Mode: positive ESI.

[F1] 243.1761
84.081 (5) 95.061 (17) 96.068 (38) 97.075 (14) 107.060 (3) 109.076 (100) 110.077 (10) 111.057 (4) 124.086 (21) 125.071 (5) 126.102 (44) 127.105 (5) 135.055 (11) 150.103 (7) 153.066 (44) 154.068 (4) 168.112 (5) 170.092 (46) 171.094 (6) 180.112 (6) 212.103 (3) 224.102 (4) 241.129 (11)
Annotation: No confident match or formula. Elutes at 0.2 min.

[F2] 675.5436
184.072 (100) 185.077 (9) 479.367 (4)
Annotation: Likely the lipid SM 32:1;O2 (C37H75N2O6P, [M+H]+). Elutes at 10.4 min.

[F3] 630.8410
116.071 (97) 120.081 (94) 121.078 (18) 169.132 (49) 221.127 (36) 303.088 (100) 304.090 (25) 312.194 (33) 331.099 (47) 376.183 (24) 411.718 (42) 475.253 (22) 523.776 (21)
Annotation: Low-mass fragments fit 120.081 C8H10N+, 116.071 C5H10NO2+. Commonly read as 120.081 (phenylalanine immonium), though other structures fit. Elutes at 4.0 min.

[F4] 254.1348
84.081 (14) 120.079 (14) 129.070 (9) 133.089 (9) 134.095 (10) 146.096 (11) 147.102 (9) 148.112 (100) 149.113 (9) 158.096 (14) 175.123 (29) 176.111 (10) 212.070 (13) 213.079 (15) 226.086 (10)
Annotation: No confident match or formula. Elutes at 0.8 min.

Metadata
Source given for the study: food metagenome
Acquired on: maXis
Sample: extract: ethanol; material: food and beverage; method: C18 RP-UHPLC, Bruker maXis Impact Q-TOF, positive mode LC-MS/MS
Study: Global Foodomics dataset 3500
